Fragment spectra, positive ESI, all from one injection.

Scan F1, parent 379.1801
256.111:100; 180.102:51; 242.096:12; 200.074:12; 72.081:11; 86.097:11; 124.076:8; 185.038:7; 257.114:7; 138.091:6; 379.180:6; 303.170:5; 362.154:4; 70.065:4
Formula candidates: C18H27N4O3S+ (score 0.52, explains 93%). If right, neutral C18H26N4O3S, [M+H]+. Under C18H27N4O3S+: fragment formulas: 303.170 C17H23N2O3+, 256.111 C11H18N3O2S+, 242.096 C10H16N3O2S+, 200.074 C9H14NO2S+, 180.102 C10H14NO2+, 138.091 C8H12NO+, 124.076 C7H10NO+, 86.097 C5H12N+, 72.081 C4H10N+. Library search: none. RT 2.9 min.

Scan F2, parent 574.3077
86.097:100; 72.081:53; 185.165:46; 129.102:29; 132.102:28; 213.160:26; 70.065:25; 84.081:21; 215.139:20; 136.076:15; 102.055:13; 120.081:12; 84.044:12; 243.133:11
Small ions: 136.076 C8H10NO+, 132.102 C6H14NO2+, 129.102 C6H13N2O+, 120.081 C8H10N+, 102.055 C4H8NO2+, 86.097 C5H12N+, 84.081 C5H10N+, 84.044 C4H6NO+, 72.081 C4H10N+, 70.065 C4H8N+. Formula candidates: C25H44N5O10+ (score 0.41, explains 100%). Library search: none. RT 2.8 min.

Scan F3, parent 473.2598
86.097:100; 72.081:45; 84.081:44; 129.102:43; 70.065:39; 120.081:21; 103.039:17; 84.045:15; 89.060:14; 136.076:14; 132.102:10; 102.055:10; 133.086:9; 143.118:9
Tentative composition C21H37N4O8+. RT 2.8 min.
Peaks: 70.065: C4H8N+; 72.081: C4H10N+; 84.045: C4H6NO+; 84.081: C5H10N+; 86.097: C5H12N+; 89.060: C4H9O2+; 102.055: C4H8NO2+; 103.039: C4H7O3+; 120.081: C8H10N+; 129.102: C6H13N2O+; 132.102: C6H14NO2+; 133.086: C6H13O3+; 136.076: C8H10NO+; 143.118: C7H15N2O+

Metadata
Organism: Homo sapiens
Mass spectrometer: Q Exactive
Preparation in this study: Fecal samples (200 mg in 1 ml) extracted and analysed by C18 reversed-phase UHPLC on a Thermo Q Exactive in positive mode.
Treatment: stored in buffer
Material: stool
Method: C18 RP UHPLC positive, Q Exactive
Data set: Neurogerm Core buffer-stored samples.
Accession: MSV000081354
